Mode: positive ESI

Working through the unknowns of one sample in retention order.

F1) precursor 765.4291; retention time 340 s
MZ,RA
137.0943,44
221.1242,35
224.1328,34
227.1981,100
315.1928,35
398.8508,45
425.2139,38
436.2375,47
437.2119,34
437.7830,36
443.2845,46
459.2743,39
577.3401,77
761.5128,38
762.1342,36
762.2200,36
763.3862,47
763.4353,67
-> Formula: undetermined. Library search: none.

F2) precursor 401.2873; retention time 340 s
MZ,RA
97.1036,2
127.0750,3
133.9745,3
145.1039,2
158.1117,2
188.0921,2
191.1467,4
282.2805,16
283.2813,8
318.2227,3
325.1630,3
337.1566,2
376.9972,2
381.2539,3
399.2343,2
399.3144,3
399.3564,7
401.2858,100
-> Best ion formula, uncertain: C20H42NaO6+. This ion alone may not settle the call.

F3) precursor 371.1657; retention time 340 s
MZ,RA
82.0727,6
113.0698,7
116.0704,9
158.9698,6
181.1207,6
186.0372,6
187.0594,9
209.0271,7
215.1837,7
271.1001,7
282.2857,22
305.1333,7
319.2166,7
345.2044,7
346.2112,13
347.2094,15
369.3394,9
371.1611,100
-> Fragments with one fitting formula: 116.0704 C5H10NO2+. Formula: undetermined. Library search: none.

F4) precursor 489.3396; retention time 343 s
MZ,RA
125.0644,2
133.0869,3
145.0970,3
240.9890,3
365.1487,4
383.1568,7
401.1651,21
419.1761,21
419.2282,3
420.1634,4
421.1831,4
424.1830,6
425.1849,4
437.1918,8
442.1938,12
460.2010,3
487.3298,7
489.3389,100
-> Ion formula C24H50NaO8+; adduct and structure open. This ion alone may not settle the call.

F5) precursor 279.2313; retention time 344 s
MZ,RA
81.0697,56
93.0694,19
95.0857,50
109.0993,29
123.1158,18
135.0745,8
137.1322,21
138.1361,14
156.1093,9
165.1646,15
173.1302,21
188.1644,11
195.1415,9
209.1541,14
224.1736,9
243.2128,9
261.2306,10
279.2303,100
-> Ion formula C18H31O2+; adduct and structure open.

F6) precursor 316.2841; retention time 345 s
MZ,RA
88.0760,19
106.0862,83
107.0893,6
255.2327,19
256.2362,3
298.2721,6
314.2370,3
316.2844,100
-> Ion C18H38NO3+, likely [M+H]+ of C18H37NO3; structure open. This scan alone may not settle the call.
Possible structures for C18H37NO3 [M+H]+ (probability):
- 39% N,N-bis(2-hydroxyethyl)tetradecanamide, CCCCCCCCCCCCCC(=O)N(CCO)CCO
- 61% something else
Fragment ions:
- 316.2844 = precursor
- 298.2721 = C18H36NO2+ loss of H2O
- 106.0862 = C4H12NO2+
- 88.0760 = C4H10NO+

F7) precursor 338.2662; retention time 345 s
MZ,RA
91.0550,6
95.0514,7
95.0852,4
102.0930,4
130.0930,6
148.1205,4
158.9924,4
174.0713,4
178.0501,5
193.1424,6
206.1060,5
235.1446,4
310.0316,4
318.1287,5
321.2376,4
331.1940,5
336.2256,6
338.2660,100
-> Ion formula C18H37NNaO3+; adduct and structure open. This ion alone may not settle the call.

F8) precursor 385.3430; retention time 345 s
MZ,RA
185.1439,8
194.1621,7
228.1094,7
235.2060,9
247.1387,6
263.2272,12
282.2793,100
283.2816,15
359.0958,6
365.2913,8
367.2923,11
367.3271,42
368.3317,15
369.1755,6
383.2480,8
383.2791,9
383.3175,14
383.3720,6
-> Best ion formula, uncertain: C22H45N2O3+.

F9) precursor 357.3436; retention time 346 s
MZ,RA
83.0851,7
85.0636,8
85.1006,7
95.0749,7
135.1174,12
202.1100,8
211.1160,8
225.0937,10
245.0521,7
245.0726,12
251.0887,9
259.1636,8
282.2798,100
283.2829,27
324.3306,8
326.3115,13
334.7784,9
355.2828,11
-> Fragments with one fitting formula: 85.1006 C6H13+, 83.0851 C6H11+. Formula: undetermined. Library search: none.

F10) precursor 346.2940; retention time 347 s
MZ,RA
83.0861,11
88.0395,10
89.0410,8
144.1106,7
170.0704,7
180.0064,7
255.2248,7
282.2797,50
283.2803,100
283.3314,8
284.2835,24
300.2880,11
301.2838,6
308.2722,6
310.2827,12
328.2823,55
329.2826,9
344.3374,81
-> Ion formula C19H40NO4+; adduct and structure open. This scan alone may not settle the call. Much of the strong signal is not assigned to this ion.

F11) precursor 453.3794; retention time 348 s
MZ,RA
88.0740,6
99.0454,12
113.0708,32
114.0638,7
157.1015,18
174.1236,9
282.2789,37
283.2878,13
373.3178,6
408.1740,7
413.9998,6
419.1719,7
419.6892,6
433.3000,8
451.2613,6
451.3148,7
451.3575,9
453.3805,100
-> Fragments with one fitting formula: 157.1015 C12H13+, 113.0708 C5H9N2O+. Candidate ion formulas, none certain: C25H49N4O3+ (score 0.11, explains 42%). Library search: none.

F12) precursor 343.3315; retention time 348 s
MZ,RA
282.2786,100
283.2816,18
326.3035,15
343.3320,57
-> Ion C20H43N2O2+, likely [M+H]+ of C20H42N2O2; structure open.
Possible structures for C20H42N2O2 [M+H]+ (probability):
- 30% N-[2-(2-hydroxyethylamino)ethyl]hexadecanamide, CCCCCCCCCCCCCCCC(=O)NCCNCCO
- 9% CCCCCCCCCCCCCCCC(=O)N(CCN)CCO (in silico)
- 61% something else
Fragment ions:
- 343.3320 = precursor
- 326.3035 = C20H40NO2+ loss of NH3
- 282.2786 = C18H36NO+ loss of C2H7NO

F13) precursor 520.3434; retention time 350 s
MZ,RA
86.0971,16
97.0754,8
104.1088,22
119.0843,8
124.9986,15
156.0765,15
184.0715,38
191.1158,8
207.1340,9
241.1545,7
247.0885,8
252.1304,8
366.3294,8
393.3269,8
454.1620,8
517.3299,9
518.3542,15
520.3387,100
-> Fragments with one fitting formula: 156.0765 C6H10N3O2+, 97.0754 C5H9N2+. Formula: undetermined. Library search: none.

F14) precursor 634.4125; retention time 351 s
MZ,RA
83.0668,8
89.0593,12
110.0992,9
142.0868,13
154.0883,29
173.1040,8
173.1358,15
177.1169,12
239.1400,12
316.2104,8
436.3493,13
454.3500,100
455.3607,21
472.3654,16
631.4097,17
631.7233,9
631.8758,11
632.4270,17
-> Losses from the precursor: C6H12O6 to 454.3500. Fragments with one fitting formula: 89.0593 C4H9O2+. Formula: undetermined. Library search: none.

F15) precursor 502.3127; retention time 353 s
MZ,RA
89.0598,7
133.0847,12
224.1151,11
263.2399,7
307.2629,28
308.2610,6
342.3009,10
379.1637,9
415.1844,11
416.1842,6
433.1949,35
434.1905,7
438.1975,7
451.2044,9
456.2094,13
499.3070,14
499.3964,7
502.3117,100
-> Best ion formula, uncertain: C27H45NNaO6+. This scan alone may not settle the call.
